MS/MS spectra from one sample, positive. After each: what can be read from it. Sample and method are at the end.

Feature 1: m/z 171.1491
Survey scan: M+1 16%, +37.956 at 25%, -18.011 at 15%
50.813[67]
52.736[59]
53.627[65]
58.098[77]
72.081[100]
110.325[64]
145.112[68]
The ion is C9H19N2O+. This scan alone may not settle the call. Much of the strong signal is not assigned to this ion. RT = 17.5 min CE 50.

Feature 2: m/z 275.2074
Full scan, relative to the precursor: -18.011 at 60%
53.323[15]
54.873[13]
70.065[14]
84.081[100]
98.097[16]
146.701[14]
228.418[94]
C12H27N4O3+; most likely C12H26N4O3 as [M+H]+. No structure assigned. Much of the strong signal is not assigned to this ion. RT = 17.5 min CE 50.

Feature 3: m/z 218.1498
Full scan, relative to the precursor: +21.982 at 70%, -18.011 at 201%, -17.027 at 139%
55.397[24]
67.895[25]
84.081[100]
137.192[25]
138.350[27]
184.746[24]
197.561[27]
Tentative composition C9H20N3O3+. This scan alone may not settle the call. Much of the strong signal is not assigned to this ion. RT = 17.5 min CE 50.

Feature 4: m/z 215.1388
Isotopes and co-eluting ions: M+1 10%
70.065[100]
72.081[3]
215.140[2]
[M+H]+ of C10H18N2O3; probably H-Pro-Val-OH, CC(C)C(NC(=O)C1CCCN1)C(=O)O or a near isomer. Class: Carboxylic acids and derivatives. Confidence 0.78. RT = 17.5 min CE 50.
Candidates for C10H18N2O3 [M+H]+, with the chance of each: H-Pro-Val-OH, CC(C)C(NC(=O)C1CCCN1)C(=O)O, p=78%; something else, p=22%
Fragment ions: m/z 70.065 C4H8N+; m/z 215.140 C10H19N2O3+ (precursor)

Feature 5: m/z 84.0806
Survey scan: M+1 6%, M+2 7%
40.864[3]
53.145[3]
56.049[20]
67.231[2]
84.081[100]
C5H10N+; most likely C5H9N as [M+H]+. No structure assigned. This scan alone may not settle the call. Confidence 0.72. RT = 17.5 min CE 50.
Candidates for C5H9N [M+H]+, with the chance of each: Pentanenitrile, CCCCC#N, p=14%; 2-Methylbutyronitrile, CCC(C)C#N, p=4%; something else, p=82%
Fragment ions: m/z 56.049 C3H6N+; m/z 84.081 C5H10N+ (precursor)

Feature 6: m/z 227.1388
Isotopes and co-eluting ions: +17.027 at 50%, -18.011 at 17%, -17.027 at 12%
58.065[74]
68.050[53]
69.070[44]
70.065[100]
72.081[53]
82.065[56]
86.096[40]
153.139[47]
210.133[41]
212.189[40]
C11H19N2O3+; most likely C11H18N2O3 as [M+H]+. No structure assigned. Class: Carboxylic acids and derivatives. This scan alone may not settle the call. Confidence 0.91. RT = 17.5 min CE 50.
Candidates for C11H18N2O3 [M+H]+, with the chance of each: cyclo(L-Leu-L-4-Hyp), CC(C)CC1NC(=O)C2CC(O)CN2C1=O, p=10%; CC(C)CC1NC(=O)C2C(O)CCN2C1=O, p=9%; CCC(C)C1NC(=O)C2C(O)CCN2C1=O, p=7%; CCC(C)C1NC(=O)C2CCC(O)N2C1=O, p=4%; Staphyloamide A, CCC(C)C1NC(=O)C2(O)CCCN2C1=O, p=4%; something else, p=66%
Fragment ions: m/z 58.065 C3H8N+; m/z 68.050 C4H6N+; m/z 69.070 C5H9+; m/z 70.065 C4H8N+; m/z 72.081 C4H10N+; m/z 82.065 C5H8N+; m/z 86.096 C5H12N+; m/z 153.139 C9H17N2+

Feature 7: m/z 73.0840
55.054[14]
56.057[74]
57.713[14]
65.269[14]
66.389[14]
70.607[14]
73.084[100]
The ion is C4H10N+. What was isolated is the M+1 isotope of that ion. RT = 17.5 min CE 50.

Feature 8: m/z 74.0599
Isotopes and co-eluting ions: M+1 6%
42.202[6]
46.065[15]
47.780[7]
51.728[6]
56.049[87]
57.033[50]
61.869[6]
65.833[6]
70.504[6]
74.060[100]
C3H8NO+; most likely C3H7NO as [M+H]+. No structure assigned. Confidence 0.89. RT = 17.5 min CE 50.
Candidates for C3H7NO [M+H]+, with the chance of each: Aminoacetone, CC(=O)CN, p=39%; Propanamide, CCC(N)=O, p=9%; 2-aminoprop-2-en-1-ol, C=C(N)CO, p=3%; something else, p=49%
Fragment ions: m/z 46.065 C2H8N+; m/z 56.049 C3H6N+; m/z 57.033 C3H5O+; m/z 74.060 C3H8NO+ (precursor)

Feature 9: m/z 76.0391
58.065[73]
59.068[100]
Tentative composition C2H6NO2+. Much of the strong signal is not assigned to this ion. RT = 17.5 min CE 50.

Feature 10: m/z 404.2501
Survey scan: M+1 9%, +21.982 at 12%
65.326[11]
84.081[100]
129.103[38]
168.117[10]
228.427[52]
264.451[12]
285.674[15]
Tentatively lysylglutamyllysine, NCCCCC(N)C(=O)NC(CCC(=O)O)C(=O)NC(CCCCN)C(=O)O or a related isomer (C17H33N5O6, [M+H]+). Class: Polypeptides. This scan alone may not settle the call. Confidence 0.60. RT = 17.5 min CE 50.
Candidates for C17H33N5O6 [M+H]+, with the chance of each: lysylglutamyllysine, NCCCCC(N)C(=O)NC(CCC(=O)O)C(=O)NC(CCCCN)C(=O)O, p=60%; glutamyllysyllysine, NCCCCC(NC(=O)C(CCCCN)NC(=O)C(N)CCC(=O)O)C(=O)O, p=4%; something else, p=36%
Fragment ions: m/z 84.081 C5H10N+; m/z 129.103 C6H13N2O+

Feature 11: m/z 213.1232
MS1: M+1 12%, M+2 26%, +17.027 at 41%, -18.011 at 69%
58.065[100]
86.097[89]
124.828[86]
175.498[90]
Tentative composition C10H17N2O3+. Confidence 0.84. RT = 17.5 min CE 50.
Fragment ions: m/z 58.065 C3H8N+; m/z 86.097 C5H12N+

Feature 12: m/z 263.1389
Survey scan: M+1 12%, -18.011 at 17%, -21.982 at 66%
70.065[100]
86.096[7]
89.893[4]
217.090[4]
Tentative composition C14H19N2O3+. Confidence 0.51. RT = 17.5 min CE 50.
Candidates for C14H18N2O3 [M+H]+, with the chance of each: Prolylyphenylalanine, O=C(O)C(Cc1ccccc1)NC(=O)C1CCCN1, p=29%; something else, p=71%
Fragment ions: m/z 70.065 C4H8N+; m/z 86.096 C5H12N+

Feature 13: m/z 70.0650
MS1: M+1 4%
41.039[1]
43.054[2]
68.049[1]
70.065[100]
The ion is C4H8N+. Confidence 0.99. RT = 17.6 min CE 50.
Fragment ions: m/z 41.039 C3H5+; m/z 43.054 C3H7+; m/z 70.065 C4H8N+ (precursor)

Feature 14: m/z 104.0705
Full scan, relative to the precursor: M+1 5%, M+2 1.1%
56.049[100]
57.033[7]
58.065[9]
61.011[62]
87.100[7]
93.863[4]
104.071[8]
C4H10NO2+; most likely C4H9NO2 as [M+H]+. No structure assigned. Confidence 0.85. RT = 17.6 min CE 50.
Candidates for C4H9NO2 [M+H]+, with the chance of each: (3-aminooxetan-3-yl)methanol, NC1(CO)COC1, p=11%; something else, p=89%
Fragment ions: m/z 56.049 C3H6N+; m/z 57.033 C3H5O+; m/z 58.065 C3H8N+; m/z 104.071 C4H10NO2+ (precursor)

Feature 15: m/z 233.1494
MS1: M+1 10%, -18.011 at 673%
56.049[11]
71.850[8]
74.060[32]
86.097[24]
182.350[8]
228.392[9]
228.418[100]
C10H21N2O4+; most likely C10H20N2O4 as [M+H]+. No structure assigned. Much of the strong signal is not assigned to this ion. RT = 17.6 min CE 50.

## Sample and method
Sample origin: Escherichia coli
Acquired on: Thermo Orbitrap Exploris 240
Dose: 4x MIC
Material: culture supernatant
Time: 4 h
Strain: clinical isolate
Dataset: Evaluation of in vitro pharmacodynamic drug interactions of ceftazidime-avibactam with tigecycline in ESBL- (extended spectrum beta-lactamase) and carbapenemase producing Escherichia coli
